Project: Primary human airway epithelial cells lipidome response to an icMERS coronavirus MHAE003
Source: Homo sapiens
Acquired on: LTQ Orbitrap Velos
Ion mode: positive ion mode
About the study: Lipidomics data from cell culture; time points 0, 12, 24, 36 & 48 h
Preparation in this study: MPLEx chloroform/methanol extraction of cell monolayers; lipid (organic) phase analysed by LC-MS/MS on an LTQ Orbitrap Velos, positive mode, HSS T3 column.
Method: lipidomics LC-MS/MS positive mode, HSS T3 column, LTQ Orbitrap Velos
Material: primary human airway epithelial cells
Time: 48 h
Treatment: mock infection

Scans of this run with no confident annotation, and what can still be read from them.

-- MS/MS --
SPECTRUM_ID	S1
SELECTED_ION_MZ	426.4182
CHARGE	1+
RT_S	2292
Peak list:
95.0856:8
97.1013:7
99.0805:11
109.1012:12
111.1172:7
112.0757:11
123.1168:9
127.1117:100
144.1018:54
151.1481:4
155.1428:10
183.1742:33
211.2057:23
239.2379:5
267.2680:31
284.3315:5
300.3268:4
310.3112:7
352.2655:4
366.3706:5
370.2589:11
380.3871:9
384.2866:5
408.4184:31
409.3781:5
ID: By mass alone: 123.1168 C9H15+, 111.1172 C8H15+, 109.1012 C8H13+, 97.1013 C7H13+, 95.0856 C7H11+. Formula: undetermined. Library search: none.

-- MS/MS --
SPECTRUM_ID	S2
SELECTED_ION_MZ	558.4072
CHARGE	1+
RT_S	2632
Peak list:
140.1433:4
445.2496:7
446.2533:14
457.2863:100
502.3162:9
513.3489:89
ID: Losses from the precursor: C2H7N to 513.3489. Candidate ion formulas, none certain: C41H52N+, score 0.11. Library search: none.

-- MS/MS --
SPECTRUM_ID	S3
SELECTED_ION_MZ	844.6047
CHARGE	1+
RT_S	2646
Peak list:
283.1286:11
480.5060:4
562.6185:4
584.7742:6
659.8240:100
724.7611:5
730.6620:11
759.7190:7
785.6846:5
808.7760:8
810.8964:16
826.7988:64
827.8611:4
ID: Tentative composition C46H87NO10P+. Some main peaks are unassigned, so the spectrum may be mixed.

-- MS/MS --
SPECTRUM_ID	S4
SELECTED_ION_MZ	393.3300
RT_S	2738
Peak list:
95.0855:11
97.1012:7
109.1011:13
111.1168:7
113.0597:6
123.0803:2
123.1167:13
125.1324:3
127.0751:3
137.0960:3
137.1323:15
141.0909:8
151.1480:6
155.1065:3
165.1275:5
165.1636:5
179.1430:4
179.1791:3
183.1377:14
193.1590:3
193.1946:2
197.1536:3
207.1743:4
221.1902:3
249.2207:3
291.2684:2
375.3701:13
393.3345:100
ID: By mass alone: 165.1636 C12H21+, 151.1480 C11H19+, 137.1323 C10H17+, 123.1167 C9H15+, 111.1168 C8H15+, 109.1011 C8H13+, 97.1012 C7H13+, 95.0855 C7H11+. Formula: undetermined. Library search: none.

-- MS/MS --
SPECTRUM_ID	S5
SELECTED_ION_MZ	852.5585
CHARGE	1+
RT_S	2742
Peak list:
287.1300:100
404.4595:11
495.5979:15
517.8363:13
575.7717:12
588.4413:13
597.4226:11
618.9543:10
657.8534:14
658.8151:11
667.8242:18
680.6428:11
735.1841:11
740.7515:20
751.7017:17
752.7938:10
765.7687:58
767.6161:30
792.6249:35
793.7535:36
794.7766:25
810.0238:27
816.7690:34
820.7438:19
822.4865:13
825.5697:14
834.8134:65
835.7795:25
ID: Tentative composition C43H83NO13P+. Some main peaks are unassigned, so the spectrum may be mixed.

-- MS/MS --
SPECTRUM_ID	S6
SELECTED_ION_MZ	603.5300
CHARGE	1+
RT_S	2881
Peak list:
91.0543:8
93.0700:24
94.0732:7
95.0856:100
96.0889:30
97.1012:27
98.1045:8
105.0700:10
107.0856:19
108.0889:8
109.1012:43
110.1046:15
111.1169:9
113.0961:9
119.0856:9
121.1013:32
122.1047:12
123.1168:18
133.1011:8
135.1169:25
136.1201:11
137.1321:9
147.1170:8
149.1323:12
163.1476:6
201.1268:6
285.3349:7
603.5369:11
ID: By mass alone: 135.1169 C10H15+, 123.1168 C9H15+, 121.1013 C9H13+, 109.1012 C8H13+, 107.0856 C8H11+, 97.1012 C7H13+, 95.0856 C7H11+, 93.0700 C7H9+. Candidate ion formulas, none certain: C34H71N2O6+, score 0.29. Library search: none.

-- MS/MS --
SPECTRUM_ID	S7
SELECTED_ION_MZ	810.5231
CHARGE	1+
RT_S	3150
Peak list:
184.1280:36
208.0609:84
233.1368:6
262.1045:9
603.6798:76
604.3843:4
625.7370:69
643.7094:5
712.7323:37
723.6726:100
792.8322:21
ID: Composition C42H78NNaO10P+; not identified further. A better scan would help confirm this. Some main peaks are unassigned, so the spectrum may be mixed.

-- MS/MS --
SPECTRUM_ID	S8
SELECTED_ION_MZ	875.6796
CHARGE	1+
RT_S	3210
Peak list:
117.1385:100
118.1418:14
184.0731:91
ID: Likely formula C48H92NO9P ([M+NH4]+, ion C48H96N2O9P+).

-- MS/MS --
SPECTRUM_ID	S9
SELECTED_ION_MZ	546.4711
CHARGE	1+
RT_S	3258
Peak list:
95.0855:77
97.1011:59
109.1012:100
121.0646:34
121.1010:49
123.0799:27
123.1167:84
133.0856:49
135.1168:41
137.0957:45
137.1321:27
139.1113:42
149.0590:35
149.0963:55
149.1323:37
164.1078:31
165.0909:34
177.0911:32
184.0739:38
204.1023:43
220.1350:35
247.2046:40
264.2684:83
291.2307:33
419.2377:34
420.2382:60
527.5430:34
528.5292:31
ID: By mass alone: 164.1078 C10H14NO+, 149.1323 C11H17+, 135.1168 C10H15+, 123.1167 C9H15+, 121.1010 C9H13+, 109.1012 C8H13+, 97.1011 C7H13+, 95.0855 C7H11+. Candidate ion formulas, none certain: C31H64NO6+, score 0.67. If right, neutral C31H60O6, [M+NH4]+. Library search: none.

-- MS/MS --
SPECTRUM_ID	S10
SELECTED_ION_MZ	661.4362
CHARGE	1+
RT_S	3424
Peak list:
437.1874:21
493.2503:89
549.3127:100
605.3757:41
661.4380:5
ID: Losses from the precursor: C4H8 to 605.3757. Candidate ion formulas, none certain: C42H62O4P+, score 0.28. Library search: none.

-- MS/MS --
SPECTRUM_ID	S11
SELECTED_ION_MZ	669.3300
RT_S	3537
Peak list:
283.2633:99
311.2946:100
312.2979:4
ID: Tentative composition C34H55O9P2+. This spectrum alone may not be enough to confirm it.
Candidates for C34H54O9P2 [M+H]+, with the chance of each: 10% COP(=O)(OCC1(CO)COP(=O)(Oc2ccc(C(C)(C)C)cc2C(C)(C)C)OC1)Oc1ccc(C(C)(C)C)cc1C(C)(C)C (in silico); 90% other

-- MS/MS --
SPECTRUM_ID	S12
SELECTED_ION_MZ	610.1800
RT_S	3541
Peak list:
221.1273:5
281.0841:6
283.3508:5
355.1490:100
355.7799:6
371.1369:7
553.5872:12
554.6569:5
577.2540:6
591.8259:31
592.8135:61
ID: Likely siloxane background ion. A better scan would help confirm this.

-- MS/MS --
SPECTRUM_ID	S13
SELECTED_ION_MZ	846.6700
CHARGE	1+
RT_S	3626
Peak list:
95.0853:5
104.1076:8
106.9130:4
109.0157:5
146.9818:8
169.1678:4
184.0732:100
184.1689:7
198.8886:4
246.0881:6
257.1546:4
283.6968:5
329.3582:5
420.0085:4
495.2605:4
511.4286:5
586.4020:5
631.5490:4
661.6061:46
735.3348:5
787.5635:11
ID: By mass alone: 104.1076 C5H14NO+, 95.0853 C7H11+. Formula: undetermined. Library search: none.

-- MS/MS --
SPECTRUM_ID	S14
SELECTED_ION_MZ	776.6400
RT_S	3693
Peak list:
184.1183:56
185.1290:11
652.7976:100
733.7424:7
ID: Tentative composition C47H86NO7+. Some main peaks are unassigned, so the spectrum may be mixed.

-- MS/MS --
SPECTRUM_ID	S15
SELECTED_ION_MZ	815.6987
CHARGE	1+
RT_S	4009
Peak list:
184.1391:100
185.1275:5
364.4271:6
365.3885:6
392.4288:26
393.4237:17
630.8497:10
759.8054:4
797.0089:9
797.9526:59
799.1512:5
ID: Tentative composition C47H96N2O6P+. A better scan would help confirm this.
